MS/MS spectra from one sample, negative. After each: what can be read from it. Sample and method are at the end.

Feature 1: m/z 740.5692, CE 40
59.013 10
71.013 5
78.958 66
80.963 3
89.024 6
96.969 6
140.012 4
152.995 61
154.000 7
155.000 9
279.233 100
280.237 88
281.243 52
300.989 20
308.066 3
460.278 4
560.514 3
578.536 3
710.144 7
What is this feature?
No confident match or formula. The spectrum may be mixed. It comes off at 10.7 min.

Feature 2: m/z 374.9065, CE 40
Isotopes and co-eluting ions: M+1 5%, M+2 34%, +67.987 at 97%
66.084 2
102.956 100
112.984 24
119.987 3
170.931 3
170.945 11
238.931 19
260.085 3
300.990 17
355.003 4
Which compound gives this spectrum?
Likely salt cluster ion: C5H5O10ClNa5-. This scan alone may not settle the call. It comes off at 10.7 min.

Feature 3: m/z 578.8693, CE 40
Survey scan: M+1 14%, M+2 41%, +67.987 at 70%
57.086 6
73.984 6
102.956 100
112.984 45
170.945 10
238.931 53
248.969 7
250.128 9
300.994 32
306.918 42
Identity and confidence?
Likely inorganic or metal-containing ion. It comes off at 10.7 min.

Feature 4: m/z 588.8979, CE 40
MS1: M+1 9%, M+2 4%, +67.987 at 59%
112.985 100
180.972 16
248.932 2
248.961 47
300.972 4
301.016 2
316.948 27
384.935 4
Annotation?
Likely inorganic or metal-containing ion. It comes off at 10.7 min.

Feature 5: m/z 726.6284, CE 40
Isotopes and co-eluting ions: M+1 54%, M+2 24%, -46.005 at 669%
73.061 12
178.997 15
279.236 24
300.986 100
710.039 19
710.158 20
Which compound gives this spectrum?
Best ion formula, uncertain: C43H84NO7-. This ion alone may not settle the call. Some main peaks are unassigned, so the spectrum may be mixed. It comes off at 10.7 min.

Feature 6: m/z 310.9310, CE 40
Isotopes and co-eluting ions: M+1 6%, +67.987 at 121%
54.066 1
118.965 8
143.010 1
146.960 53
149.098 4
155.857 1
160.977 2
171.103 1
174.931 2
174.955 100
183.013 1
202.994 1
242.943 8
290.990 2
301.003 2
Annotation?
Likely inorganic or metal-containing ion. It comes off at 10.7 min.

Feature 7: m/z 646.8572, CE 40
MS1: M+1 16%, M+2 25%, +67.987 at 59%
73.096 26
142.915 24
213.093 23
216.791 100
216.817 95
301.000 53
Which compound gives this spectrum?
Likely inorganic or metal-containing ion. This scan alone may not settle the call. It comes off at 10.7 min.

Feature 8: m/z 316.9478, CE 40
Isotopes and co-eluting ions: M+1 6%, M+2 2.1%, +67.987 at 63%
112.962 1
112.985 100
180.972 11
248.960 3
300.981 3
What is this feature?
Likely salt cluster ion: C5HO6F6Na2-. It comes off at 10.7 min.

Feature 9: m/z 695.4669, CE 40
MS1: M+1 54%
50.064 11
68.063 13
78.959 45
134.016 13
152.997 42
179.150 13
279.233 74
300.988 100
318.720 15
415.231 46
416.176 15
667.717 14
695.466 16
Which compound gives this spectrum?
Ion formula C39H68O8P-; adduct and structure open. It comes off at 10.7 min.

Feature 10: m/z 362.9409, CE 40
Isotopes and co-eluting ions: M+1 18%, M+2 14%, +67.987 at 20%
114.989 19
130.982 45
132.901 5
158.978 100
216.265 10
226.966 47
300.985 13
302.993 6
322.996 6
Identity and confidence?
Likely inorganic or metal-containing ion. It comes off at 10.7 min.

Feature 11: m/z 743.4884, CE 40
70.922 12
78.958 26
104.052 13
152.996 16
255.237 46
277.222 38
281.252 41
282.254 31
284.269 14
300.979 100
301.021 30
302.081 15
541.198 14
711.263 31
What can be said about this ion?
Ion formula C40H72O10P-; adduct and structure open. Some main peaks are unassigned, so the spectrum may be mixed. The spectrum may be mixed. It comes off at 10.6 min.

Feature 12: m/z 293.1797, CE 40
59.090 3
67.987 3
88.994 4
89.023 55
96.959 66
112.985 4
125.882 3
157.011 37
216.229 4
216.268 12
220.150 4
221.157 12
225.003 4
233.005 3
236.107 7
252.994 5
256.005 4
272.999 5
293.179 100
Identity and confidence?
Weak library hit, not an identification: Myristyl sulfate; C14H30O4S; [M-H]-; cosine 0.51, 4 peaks. Candidate ion formulas, none certain: C14H29O4S-, score 0.50. The spectrum may be mixed. It comes off at 10.7 min.

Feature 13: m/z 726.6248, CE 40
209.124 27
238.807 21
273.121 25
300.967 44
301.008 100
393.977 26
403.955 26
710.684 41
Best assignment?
Ion formula C43H84NO7-; adduct and structure open. This ion alone may not settle the call. Some main peaks are unassigned, so the spectrum may be mixed. The spectrum may be mixed. It comes off at 10.7 min.

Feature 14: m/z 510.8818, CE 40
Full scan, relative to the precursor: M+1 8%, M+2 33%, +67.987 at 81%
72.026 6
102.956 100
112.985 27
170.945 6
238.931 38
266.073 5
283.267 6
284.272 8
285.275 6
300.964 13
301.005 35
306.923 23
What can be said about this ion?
Likely inorganic or metal-containing ion. It comes off at 10.7 min.

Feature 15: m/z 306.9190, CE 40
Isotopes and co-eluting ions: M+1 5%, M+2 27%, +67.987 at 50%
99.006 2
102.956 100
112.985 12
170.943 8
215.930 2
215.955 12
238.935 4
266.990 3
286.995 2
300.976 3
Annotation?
Likely inorganic or metal-containing ion. It comes off at 10.7 min.

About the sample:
Source: Triticum aestivum
MS platform: Thermo Q Exactive HF-X Orbitrap
Run details: extract: 80% methanol; material: grain; strain: Zhoumai 22; method: negative polarity, C18; sample source: wheat grains; chromatography: Reversed phase; Thermo Hypersil GOLD C18 (100 x 2.1mm, 1.9um)
Title: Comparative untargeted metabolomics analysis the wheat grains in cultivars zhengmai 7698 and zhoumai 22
